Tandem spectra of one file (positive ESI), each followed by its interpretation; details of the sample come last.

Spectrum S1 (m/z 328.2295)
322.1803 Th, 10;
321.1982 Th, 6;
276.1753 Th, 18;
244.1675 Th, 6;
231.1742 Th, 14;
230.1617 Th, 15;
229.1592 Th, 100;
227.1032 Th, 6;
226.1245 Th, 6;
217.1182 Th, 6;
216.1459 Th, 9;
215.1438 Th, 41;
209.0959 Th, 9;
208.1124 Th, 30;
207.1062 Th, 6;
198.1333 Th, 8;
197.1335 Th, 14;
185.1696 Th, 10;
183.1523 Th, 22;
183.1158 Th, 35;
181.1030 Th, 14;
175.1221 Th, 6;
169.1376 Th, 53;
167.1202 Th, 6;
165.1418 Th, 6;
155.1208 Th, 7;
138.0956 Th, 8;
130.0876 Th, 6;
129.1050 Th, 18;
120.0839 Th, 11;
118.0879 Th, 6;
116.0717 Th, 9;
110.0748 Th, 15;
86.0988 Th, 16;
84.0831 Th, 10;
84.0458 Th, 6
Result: Fragments with one fitting formula: 118.0879 C5H12NO2+, 116.0717 C5H10NO2+, 84.0458 C4H6NO+. RT 3.0 min.

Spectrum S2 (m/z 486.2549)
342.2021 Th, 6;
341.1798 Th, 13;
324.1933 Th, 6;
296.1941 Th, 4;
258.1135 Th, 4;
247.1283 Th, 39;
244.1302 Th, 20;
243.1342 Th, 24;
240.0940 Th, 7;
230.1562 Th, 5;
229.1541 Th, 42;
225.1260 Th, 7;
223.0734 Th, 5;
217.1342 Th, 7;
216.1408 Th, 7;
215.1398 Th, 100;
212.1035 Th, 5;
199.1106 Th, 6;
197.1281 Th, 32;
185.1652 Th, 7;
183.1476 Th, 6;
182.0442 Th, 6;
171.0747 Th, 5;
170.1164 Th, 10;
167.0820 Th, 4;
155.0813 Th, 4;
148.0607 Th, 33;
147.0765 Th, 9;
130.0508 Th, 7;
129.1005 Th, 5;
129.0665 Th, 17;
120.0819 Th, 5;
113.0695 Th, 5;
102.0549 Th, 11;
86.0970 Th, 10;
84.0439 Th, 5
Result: Ion C21H36N5O8+, likely [M+H]+ of C21H35N5O8; structure open. Likely class: Polypeptides. This scan alone may not settle the call. Confidence 0.93. RT 2.0 min.
Annotated peaks: 324.1933 C16H26N3O4+ loss of C5H10N2O4; 247.1283 C10H19N2O5+; 244.1302 C10H18N3O4+; 243.1342 C11H19N2O4+; 240.0940 C5H14N5O6+; 229.1541 C11H21N2O3+; 217.1342 C13H17N2O+; 215.1398 C10H19N2O3+; 212.1035 C9H14N3O3+; 197.1281 C10H17N2O2+; 185.1652 C10H21N2O+; 147.0765 C5H11N2O3+; 130.0508 C5H8NO3+; 129.0665 C5H9N2O2+; 120.0819 C8H10N+; 102.0549 C4H8NO2+; 86.0970 C5H12N+; 84.0439 C4H6NO+

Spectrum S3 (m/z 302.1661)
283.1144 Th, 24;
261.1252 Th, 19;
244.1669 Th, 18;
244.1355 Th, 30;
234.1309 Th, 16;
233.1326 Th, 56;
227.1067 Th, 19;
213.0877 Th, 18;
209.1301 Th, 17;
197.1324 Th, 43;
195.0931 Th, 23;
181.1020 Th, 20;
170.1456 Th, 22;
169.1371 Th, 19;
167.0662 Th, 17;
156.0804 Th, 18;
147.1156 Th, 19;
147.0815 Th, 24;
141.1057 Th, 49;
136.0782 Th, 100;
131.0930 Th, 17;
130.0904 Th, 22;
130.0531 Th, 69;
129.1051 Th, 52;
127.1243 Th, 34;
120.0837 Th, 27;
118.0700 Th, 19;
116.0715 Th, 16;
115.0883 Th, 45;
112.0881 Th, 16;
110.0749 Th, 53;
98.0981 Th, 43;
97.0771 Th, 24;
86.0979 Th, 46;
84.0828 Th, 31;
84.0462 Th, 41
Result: Fragments with one fitting formula: 127.1243 C7H15N2+, 116.0715 C5H10NO2+, 115.0883 C5H11N2O+, 98.0981 C6H12N+, 97.0771 C5H9N2+, 86.0979 C5H12N+, 84.0462 C4H6NO+. Often a marker: 86.0979 (leucine or isoleucine immonium), 84.0462 (glutamate or glutamine fragment); isomers are possible. RT 3.0 min.

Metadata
Source given for the study: environmental samples
Mass spectrometer: maXis
Preparation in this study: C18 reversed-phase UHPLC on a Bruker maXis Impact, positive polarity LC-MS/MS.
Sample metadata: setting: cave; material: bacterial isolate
Data set: Cave Bacteria Metabolic Profiling
